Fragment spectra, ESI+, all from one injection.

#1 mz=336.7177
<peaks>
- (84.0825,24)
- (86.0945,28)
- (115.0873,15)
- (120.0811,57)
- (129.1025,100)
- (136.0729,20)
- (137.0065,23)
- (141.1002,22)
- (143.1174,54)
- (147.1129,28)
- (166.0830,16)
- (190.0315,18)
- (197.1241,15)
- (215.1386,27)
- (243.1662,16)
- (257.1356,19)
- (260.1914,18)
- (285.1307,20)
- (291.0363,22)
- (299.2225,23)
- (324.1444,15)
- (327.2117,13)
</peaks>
Low-mass fragments fit 129.1025 C6H13N2O+, 120.0811 C8H10N+. Retention time: 3.8 min.

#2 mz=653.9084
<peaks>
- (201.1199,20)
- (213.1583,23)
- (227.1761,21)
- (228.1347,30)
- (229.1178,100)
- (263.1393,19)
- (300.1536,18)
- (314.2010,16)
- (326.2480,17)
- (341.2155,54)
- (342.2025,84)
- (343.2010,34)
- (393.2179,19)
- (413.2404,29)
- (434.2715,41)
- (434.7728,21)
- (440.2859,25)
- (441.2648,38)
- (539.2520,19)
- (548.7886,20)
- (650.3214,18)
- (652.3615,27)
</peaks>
Not annotated. Retention time: 4.4 min.

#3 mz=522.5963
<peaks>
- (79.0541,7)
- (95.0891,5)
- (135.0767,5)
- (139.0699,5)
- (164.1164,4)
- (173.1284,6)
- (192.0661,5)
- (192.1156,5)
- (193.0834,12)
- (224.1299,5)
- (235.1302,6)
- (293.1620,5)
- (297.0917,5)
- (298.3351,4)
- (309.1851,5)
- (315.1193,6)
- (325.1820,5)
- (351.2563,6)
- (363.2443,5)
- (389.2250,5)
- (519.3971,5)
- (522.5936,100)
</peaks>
Tentative composition C36H76N+. Retention time: 12.5 min.

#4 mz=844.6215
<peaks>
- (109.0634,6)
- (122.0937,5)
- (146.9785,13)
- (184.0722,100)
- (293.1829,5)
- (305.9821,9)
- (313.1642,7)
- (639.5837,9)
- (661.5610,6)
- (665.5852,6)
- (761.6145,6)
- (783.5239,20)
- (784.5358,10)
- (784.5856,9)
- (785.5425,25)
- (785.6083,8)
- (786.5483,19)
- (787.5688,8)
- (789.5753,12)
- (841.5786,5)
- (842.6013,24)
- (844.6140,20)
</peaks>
Tentative composition C50H87NO7P+. This scan alone may not settle the call. Confidence 0.70. Retention time: 11.7 min.
Peaks:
  m/z 785.5425 C47H78O7P+ loss of C3H9N
  m/z 789.5753 C47H82O7P+ loss of C3H5N
  m/z 844.6140 C50H87NO7P+ (precursor)

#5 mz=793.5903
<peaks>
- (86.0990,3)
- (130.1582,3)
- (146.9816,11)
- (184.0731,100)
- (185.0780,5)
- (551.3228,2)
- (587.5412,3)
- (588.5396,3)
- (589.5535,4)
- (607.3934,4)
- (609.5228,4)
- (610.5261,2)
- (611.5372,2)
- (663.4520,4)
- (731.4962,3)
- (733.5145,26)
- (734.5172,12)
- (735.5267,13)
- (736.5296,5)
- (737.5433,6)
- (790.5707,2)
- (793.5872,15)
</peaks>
Tentatively the lipid PC O-38:6 (C46H82NO7P, [M+H]+). What was isolated is the M+1 isotope of that ion. Confidence 0.63. Retention time: 13.1 min.

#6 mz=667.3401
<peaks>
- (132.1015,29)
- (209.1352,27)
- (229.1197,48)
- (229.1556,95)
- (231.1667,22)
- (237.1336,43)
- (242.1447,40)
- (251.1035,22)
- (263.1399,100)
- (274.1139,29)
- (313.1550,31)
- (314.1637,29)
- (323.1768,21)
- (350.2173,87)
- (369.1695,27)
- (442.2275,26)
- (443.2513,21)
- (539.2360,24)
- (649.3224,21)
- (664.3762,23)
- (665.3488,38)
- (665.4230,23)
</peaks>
Low-mass fragments fit 132.1015 C6H14NO2+. Retention time: 4.2 min.

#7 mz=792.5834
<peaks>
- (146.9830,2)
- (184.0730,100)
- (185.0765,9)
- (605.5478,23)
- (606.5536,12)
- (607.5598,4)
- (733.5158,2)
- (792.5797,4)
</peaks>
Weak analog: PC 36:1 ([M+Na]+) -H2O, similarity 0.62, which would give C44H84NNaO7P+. Retention time: 8.2 min.

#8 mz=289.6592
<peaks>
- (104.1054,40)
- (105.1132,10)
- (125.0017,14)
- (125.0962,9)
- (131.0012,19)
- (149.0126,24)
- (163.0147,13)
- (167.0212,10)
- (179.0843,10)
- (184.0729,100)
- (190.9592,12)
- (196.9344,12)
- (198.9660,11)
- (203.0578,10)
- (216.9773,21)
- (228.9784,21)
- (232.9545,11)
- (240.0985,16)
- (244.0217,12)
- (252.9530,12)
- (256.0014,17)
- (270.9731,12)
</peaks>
Unknown. Retention time: 7.0 min.

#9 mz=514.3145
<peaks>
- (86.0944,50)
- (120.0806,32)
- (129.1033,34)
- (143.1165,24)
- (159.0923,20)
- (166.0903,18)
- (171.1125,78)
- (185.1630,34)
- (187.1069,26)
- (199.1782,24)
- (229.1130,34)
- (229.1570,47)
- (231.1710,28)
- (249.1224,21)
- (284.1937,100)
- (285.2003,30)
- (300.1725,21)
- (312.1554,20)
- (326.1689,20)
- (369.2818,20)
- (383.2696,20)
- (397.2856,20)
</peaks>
Low-mass fragments fit 171.1125 C8H15N2O2+, 120.0806 C8H10N+. Retention time: 4.3 min.

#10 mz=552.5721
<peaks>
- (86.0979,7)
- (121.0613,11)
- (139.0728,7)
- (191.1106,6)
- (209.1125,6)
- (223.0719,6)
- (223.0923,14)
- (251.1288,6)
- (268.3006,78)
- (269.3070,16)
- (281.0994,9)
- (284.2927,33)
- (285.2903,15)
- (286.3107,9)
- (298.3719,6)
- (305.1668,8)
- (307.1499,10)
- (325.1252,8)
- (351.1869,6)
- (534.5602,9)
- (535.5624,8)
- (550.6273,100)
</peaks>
Ion formula C36H74NO2+; adduct and structure open. This scan alone may not settle the call. Retention time: 12.1 min.

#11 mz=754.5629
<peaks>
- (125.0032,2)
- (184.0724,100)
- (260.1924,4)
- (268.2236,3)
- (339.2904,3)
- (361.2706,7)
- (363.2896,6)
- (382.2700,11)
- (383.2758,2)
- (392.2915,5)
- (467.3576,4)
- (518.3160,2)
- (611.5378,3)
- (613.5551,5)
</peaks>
Tentative composition C43H79NO7P+. What was isolated is the M+2 isotope of that ion. Confidence 0.88. Retention time: 6.7 min.

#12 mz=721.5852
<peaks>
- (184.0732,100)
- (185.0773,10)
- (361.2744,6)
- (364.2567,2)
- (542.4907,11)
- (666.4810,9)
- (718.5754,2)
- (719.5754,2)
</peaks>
Tentatively the lipid PC O-31:1 (C39H78NO7P, [M+NH4]+). Confidence 0.53. Retention time: 9.6 min.
Peaks:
  m/z 542.4907 C36H64NO2+

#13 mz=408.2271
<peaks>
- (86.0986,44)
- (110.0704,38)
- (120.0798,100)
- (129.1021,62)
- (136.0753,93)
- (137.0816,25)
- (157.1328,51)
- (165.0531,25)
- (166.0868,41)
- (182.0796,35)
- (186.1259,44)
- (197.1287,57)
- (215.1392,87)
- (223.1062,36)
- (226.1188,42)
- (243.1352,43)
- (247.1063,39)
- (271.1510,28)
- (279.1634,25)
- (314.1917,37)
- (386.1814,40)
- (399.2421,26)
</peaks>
Low-mass fragments fit 136.0753 C8H10NO+, 129.1021 C6H13N2O+, 120.0798 C8H10N+, 110.0704 C5H8N3+. Retention time: 3.8 min.

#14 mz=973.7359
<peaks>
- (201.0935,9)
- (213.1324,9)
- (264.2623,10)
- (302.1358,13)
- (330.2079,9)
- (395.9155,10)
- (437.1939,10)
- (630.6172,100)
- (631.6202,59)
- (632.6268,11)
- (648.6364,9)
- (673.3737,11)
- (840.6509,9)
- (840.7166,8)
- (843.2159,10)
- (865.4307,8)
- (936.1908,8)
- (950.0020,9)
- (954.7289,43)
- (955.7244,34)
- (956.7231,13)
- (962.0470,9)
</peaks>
Tentative composition C54H102NO13+. What was isolated is the M+1 isotope of that ion. Retention time: 6.0 min.

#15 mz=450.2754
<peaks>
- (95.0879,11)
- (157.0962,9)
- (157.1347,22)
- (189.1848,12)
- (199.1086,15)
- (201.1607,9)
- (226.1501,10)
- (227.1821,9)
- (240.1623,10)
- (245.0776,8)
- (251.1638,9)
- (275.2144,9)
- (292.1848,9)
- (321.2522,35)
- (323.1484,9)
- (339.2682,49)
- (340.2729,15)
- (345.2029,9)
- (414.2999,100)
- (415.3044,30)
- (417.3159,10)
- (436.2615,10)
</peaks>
Tentative composition C26H41ClNO3+. Confidence 0.80. Retention time: 5.6 min.
Peaks:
  m/z 189.1848 C11H25O2+
  m/z 251.1638 C15H23O3+
  m/z 339.2682 C24H35O+
  m/z 414.2999 C26H40NO3+ loss of HCl
  m/z 436.2615 C25H39ClNO3+ loss of CH2

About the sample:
Species: Homo sapiens
MS platform: maXis
Study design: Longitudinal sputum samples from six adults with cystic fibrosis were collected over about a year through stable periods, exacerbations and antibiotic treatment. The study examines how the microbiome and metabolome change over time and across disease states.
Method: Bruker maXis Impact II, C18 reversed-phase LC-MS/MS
Material: sputum
Extract: ethyl acetate and methanol
Clinical group: cystic fibrosis
Title: Longitudinal CF Sputum Samples
MassIVE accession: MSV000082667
